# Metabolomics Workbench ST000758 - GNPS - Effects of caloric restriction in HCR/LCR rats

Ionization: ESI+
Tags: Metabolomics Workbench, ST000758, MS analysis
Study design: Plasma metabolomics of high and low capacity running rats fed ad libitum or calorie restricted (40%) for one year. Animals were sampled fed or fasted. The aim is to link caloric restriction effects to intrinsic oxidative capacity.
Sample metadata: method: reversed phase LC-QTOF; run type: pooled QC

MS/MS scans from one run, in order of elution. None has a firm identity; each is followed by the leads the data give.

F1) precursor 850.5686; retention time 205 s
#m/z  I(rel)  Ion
597.3685  102  C33H49N4O6+
759.4712  77
777.4726  57
798.5112  64  C47H68N5O6+ loss of CH8O2
815.5284  999  C48H71N4O7+ loss of H2O + NH3
833.5489  84  C48H73N4O8+ loss of NH3
850.5643  668  C48H76N5O8+ (precursor)
Which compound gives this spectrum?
Tentative composition C48H76N5O8+.

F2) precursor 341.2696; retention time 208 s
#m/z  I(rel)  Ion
57.0737  69
71.0151  42
71.0858  98  C5H11+
99.0084  999  C4H3O3+
117.0186  935  C4H5O4+
229.1427  211  C12H21O4+ (piece *OC(=O)C=CC(=O)OCC(CC)CCCC)
267.2670  64  C18H35O+ loss of C2H2O3
341.2699  291  C20H37O4+ (precursor)
What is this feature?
[M+H]+ of C20H36O4, probably Bis(2-ethylhexyl), CCCCC(CC)COC(=O)C=CC(=O)OCC(CC)CCCC. Likely class: Fatty Acyls.
Structure candidates for C20H36O4 [M+H]+, most likely first: Bis(2-ethylhexyl), CCCCC(CC)COC(=O)C=CC(=O)OCC(CC)CCCC (0.80) | none of these (0.20)

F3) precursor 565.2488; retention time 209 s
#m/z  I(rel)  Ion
175.0131  13
223.0501  97  C4H17O6P2+
271.2019  27
279.1143  70
335.1759  29
336.3301  24
397.0616  34  C17H19O7P2+
453.1260  77  C21H27O7P2+
509.1834  303  C25H35O7P2+ loss of C4H8
565.2487  999  C29H43O7P2+ (precursor)
Identity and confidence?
Tentative composition C29H43O7P2+.

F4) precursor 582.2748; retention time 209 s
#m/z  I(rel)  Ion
223.0515  61  C11H12O3P+
279.1151  58
453.1224  80  C21H27O7P2+
509.1843  268  C25H35O7P2+ loss of C4H11N
565.2471  999  C29H43O7P2+ loss of NH3
582.2761  125  C29H46NO7P2+ (precursor)
Best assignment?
Tentative composition C29H46NO7P2+.

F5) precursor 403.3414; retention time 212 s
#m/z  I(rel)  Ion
184.0734  53
254.9435  63
280.9251  75
296.9475  48
298.9373  109
342.9602  73
343.2180  52
385.3338  999  C23H45O4+ loss of H2O
386.3056  55
386.3453  176
Identity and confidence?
C23H47O5+; most likely C23H46O5 as [M+H]+. No structure assigned. Likely class: Fatty Acyls. This scan alone may not settle the call.
Structure candidates for C23H46O5 [M+H]+, most likely first: [3-hydroxy-2,2-bis(hydroxymethyl)propyl] octadecanoate, CCCCCCCCCCCCCCCCCC(=O)OCC(CO)(CO)CO (0.18) | CC(CCC(C(=O)OCC(CO)(CO)CO)C(C)CC(C)(C)C)CC(C)(C)C (0.05) | none of these (0.77)

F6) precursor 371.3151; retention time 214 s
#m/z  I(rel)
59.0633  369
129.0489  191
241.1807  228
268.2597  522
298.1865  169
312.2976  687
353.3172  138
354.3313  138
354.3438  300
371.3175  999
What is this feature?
The ion is C22H43O4+. This scan alone may not settle the call.

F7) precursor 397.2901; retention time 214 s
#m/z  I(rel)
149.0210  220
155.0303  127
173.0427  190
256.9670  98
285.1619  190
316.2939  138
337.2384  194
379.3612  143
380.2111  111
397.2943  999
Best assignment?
Unassigned.

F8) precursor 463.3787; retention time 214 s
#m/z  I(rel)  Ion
83.0888  73
139.0744  70  C8H11O2+
177.0931  271
221.1244  73
399.3584  201
403.3566  131  C27H47O2+ loss of C2H4O2
427.3528  117
445.3663  931  C29H49O3+ loss of H2O
446.1233  122
463.3791  999  C29H51O4+ (precursor)
Identity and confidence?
Tentative composition C29H51O4+. This scan alone may not settle the call.
Structure candidates for C29H50O4 [M+H]+, most likely first: Alpha-Tocospiro A, CC(=O)C1(O)C(C)=C(C)C(=O)C12CCC(C)(CCCC(C)CCCC(C)CCCC(C)C)O2 (0.18) | Cc1c(C)c2c(c(C(O)O)c1O)CCC(C)(CCCC(C)CCCC(C)CCCC(C)C)O2 (0.03) | CC(=O)C12OC(C)(CCCC(C)CCCC(C)CCCC(C)C)CCC1(O)C(=O)C(C)=C2C (0.03) | none of these (0.76)

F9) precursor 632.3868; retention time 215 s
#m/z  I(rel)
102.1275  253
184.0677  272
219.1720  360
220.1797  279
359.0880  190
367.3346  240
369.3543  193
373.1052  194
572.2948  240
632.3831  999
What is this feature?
Fragments with one fitting formula: 102.1275 C6H16N+.

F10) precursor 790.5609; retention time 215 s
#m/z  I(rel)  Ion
184.0729  167  C5H15NO4P+
690.4678  21  C36H69NO9P+
772.5467  190  C42H79NO9P+ loss of H2O
790.5570  999  C42H81NO10P+ (precursor)
Best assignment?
Tentative composition C42H81NO10P+. Likely class: Glycerophospholipids.

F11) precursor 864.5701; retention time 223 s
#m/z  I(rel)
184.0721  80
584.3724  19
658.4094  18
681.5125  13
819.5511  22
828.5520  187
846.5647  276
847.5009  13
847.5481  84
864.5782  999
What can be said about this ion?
Neutral losses: NH3 to 847.5481, H2O to 846.5647, 2 H2O to 828.5520.

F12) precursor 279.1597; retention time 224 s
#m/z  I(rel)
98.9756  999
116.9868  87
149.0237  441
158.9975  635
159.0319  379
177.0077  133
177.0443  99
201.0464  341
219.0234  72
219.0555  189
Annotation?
Probably not a sample metabolite as such: calcium adduct ion, CaC10H27N2O4+.

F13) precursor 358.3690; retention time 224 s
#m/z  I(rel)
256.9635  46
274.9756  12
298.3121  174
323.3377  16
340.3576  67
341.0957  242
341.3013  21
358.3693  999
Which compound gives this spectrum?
Tentative composition C22H48NO2+.

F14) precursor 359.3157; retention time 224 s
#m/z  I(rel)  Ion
57.0747  84
71.0874  133
85.1062  86
109.1031  73
257.9680  132
267.2693  458  C18H35O+ loss of C3H8O3
299.3155  496
341.3032  999  C21H41O3+ loss of H2O
342.0984  447
359.3207  249
Annotation?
C21H43O4+; most likely C21H42O4 as [M+H]+. No structure assigned. Likely class: Glycerolipids. This scan alone may not settle the call.

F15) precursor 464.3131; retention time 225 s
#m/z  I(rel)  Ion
74.0970  50  C4H12N+
181.0287  85
404.2736  46
423.3219  376
441.3263  42
447.2845  999  C23H44O6P+ loss of NH3
464.3101  312  C23H47NO6P+ (precursor)
Best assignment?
Tentative composition C23H47NO6P+. This spectrum alone may not be enough to confirm it.

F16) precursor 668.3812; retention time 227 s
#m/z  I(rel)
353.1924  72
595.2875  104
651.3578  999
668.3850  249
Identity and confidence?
Formula candidates: C31H58NO14+ (84% of fragment height); C38H54NO9+ (90% of fragment height). Neutral losses: NH3 to 651.3578.

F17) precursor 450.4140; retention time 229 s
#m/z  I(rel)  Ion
59.0624  533
60.0658  101
89.0595  85
133.0838  73
151.0958  197  C6H15O4+
347.3143  999  C20H43O4+
433.1808  50
433.2910  82
433.3872  336  C25H53O5+ loss of NH3
450.4144  544  C25H56NO5+ (precursor)
Annotation?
Tentative composition C25H56NO5+.

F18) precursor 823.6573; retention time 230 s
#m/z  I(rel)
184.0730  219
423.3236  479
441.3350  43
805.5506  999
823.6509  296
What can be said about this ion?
Tentative composition C54H88NaO4+.

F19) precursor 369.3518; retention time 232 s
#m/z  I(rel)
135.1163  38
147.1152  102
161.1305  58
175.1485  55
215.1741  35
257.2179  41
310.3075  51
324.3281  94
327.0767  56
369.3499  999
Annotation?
The ion is C27H45+. This scan alone may not settle the call.

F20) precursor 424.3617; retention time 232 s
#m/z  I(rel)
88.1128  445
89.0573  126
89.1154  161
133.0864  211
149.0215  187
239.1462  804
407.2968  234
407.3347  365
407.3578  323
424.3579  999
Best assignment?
Neutral losses: NH3 to 407.3347. Fragments with one fitting formula: 88.1128 C5H14N+.

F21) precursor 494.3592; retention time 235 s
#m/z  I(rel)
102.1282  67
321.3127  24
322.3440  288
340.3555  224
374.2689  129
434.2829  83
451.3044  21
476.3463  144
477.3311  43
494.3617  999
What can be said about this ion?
Tentative composition C25H53NO6P+. This scan alone may not settle the call.

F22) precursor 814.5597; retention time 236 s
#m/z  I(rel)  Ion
184.0732  143  C5H15NO4P+
644.4354  11
714.4718  15  C38H69NO9P+
778.5394  20  C44H77NO8P+ loss of 2 H2O
796.5460  190  C44H79NO9P+ loss of H2O
814.5572  999  C44H81NO10P+ (precursor)
Which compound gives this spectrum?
Tentative composition C44H81NO10P+. Likely class: Glycerophospholipids.

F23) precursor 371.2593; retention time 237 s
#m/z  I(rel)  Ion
59.0623  96
129.0552  113  C6H9O3+
147.0655  74
162.1382  90
185.0560  74
203.0703  999  C12H11O3+
259.1335  336  C16H19O3+
268.2574  85
312.3075  75
354.3409  119
Identity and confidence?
C24H35O3+; most likely C24H34O3 as [M+H]+. No structure assigned.

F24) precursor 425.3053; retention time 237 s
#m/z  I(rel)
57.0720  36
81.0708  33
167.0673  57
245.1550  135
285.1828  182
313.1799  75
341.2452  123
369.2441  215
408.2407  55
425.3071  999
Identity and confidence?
Tentative composition C28H41O3+. This scan alone may not settle the call.

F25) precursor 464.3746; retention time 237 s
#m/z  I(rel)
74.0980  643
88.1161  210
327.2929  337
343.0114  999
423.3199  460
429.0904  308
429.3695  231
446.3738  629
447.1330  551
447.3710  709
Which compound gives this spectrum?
Tentative composition C28H50NO4+. This scan alone may not settle the call.

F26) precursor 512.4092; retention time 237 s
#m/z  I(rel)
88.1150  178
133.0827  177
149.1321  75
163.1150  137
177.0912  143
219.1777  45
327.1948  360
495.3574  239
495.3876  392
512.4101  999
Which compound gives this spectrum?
Tentative composition C33H54NO3+.

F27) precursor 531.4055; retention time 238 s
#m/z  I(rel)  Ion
59.0625  74
119.0850  355  C9H11+
133.0643  56  C9H9O+
195.0362  67
351.2536  45  C21H35O4+
369.3510  999  C27H45+
393.1831  143
531.4061  322  C33H55O5+ (precursor)
Identity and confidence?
Tentative composition C33H55O5+. This scan alone may not settle the call.
Structure candidates for C33H54O5 [M+H]+, most likely first: CC(C)CCCC(C)C1CCC2C3CC=C4CC(OC(=O)CCC(=O)OCCO)CCC4(C)C3CCC12C (0.09) | CC(C)CCCC(C)C1CCC2C3CC=C4CC(OCCOC(=O)CCC(=O)O)CCC4(C)C3CCC12C (0.07) | none of these (0.84)

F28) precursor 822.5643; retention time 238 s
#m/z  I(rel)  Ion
184.0728  201  C5H15NO4P+
804.5522  999  C46H79NO8P+ loss of H2O
822.5630  779  C46H81NO9P+ (precursor)
Best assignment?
Likely the lipid PC 38:6;O (C46H80NO9P, [M+H]+).

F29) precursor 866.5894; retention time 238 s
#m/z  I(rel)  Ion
184.0728  179  C5H15NO4P+
740.4850  70  C40H71NO9P+
830.5672  606  C48H81NO8P+ loss of 2 H2O
848.5785  655  C48H83NO9P+ loss of H2O
866.5884  999  C48H85NO10P+ (precursor)
Annotation?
Tentatively the lipid PC 40:6;O2 (C48H84NO10P, [M+H]+).

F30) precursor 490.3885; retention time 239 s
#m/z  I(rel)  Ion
83.0866  62  C6H11+
100.1126  578  C6H14N+
149.0226  82  C8H5O3+
391.2771  67
449.3012  54
490.3882  999  C30H52NO4+ (precursor)
What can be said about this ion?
C30H52NO4+; most likely C30H51NO4 as [M+H]+. No structure assigned.

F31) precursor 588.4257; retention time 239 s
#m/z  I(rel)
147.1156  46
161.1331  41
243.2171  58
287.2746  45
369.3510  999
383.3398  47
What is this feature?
Unknown.

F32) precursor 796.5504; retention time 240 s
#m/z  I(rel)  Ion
184.0732  160  C5H15NO4P+
613.4804  46
737.4739  57  C41H70O9P+ loss of C3H9N
778.5356  468  C44H77NO8P+ loss of H2O
796.5463  999  C44H79NO9P+ (precursor)
What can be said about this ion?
Tentative composition C44H79NO9P+.

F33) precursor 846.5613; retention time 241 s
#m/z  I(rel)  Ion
184.0728  225
828.5497  912  C46H80NNaO8P+ loss of H2O
846.5567  999  C46H82NNaO9P+ (precursor)
What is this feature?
Tentative composition C46H82NNaO9P+. Another ion of the same compound would help confirm this.

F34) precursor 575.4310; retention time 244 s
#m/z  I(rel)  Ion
369.3512  999  C27H45+
575.4366  227  C35H59O6+ (precursor)
Best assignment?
C35H59O6+; most likely C35H58O6 as [M+H]+. No structure assigned. Likely class: Steroids and steroid derivatives. This scan alone may not settle the call.
Structure candidates for C35H58O6 [M+H]+, most likely first: CC(C)CCCC(C)C1CCC2C3CC=C4CC(OC(=O)CCC(=O)OCCOCCO)CCC4(C)C3CCC12C (0.15) | COCCOC(=O)C(CCO)C(=O)OC1CCC2(C)C(=CCC3C2CCC2(C)C(C(C)CCCC(C)C)CCC32)C1 (0.11) | CC(C)CCCC(C)C1CCC2C3CC=C4CC(OC(=O)OCC5CC(O)CC(O)C5O)CCC4(C)C3CCC12C (0.04) | CC(C)CCCC(C)C1CCC2C3CC=C4CC(C(CCOCCO)(CC(=O)O)C(=O)O)CCC4(C)C3CCC12C (0.03) | none of these (0.67)
